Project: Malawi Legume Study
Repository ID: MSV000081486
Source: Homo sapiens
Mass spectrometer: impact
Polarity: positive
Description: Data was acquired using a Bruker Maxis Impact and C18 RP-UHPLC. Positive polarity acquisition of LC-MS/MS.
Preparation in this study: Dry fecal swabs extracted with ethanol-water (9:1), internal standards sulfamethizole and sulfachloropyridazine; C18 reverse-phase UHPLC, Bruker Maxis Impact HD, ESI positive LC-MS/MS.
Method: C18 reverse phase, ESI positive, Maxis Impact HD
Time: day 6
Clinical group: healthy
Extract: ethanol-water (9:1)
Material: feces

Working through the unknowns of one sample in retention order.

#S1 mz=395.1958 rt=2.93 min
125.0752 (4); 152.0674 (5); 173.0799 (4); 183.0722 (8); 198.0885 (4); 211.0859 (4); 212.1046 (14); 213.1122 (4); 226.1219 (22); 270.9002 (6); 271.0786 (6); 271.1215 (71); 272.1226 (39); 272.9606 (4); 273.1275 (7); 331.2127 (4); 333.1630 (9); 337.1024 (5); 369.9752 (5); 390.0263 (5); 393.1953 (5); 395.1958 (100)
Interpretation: Likely formula C23H26N2O4 ([M+H]+, ion C23H27N2O4+). This scan alone may not settle the call.
Annotated peaks: 173.0799 C8H13O4+; 211.0859 C13H11N2O+; 212.1046 C11H16O4+•; 213.1122 C11H17O4+; 226.1219 C15H16NO+; 271.1215 C16H17NO3+•; 395.1958 C23H27N2O4+ precursor

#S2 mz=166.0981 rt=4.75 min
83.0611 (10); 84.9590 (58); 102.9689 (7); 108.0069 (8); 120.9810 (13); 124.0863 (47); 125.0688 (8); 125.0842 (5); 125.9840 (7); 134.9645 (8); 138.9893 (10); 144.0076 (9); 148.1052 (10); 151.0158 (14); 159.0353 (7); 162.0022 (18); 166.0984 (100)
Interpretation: Ion formula C8H12N3O+; adduct and structure open. This scan alone may not settle the call.

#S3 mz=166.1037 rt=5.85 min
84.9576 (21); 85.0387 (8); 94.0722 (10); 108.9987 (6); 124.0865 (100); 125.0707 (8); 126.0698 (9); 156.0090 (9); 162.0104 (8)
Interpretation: Not annotated.

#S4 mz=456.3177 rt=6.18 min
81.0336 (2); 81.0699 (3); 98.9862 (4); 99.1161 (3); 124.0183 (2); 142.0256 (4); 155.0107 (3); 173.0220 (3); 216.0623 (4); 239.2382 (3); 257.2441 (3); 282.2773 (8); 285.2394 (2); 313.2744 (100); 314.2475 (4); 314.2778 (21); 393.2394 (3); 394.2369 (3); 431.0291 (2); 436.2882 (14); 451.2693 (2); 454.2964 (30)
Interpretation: Likely formula C21H42O9 ([M+NH4]+, ion C21H46NO9+). This scan alone may not settle the call.
Annotated peaks: 282.2773 C18H36NO+; 313.2744 C19H37O3+

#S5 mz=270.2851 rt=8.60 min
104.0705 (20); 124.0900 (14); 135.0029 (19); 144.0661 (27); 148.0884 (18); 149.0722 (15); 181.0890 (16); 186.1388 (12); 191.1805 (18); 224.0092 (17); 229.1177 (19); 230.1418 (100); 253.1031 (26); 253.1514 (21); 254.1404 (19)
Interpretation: Unassigned.

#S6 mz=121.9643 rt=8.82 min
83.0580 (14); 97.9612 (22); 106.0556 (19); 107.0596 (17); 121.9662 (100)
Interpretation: Likely inorganic or metal-containing ion. This scan alone may not settle the call.

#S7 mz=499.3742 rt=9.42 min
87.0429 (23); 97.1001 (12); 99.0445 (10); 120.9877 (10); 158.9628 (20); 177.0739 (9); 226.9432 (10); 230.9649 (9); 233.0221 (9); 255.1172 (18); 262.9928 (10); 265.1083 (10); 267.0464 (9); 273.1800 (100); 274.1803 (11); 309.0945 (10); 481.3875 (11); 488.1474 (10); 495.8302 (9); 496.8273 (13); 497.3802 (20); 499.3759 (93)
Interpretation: Fragments with one fitting formula: 99.0445 C5H7O2+, 97.1001 C7H13+. Formula candidates: C27H51N2O6+, score 0.12.

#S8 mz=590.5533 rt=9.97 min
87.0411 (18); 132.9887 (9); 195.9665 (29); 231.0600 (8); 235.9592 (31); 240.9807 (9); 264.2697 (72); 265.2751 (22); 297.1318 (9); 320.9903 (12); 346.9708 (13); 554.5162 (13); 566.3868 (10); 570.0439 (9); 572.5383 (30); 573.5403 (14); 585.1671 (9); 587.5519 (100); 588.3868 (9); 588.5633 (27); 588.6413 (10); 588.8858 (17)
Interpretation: Ion formula probably C38H72NO3+. This scan alone may not settle the call. Some main peaks are unassigned, so the spectrum may be mixed.
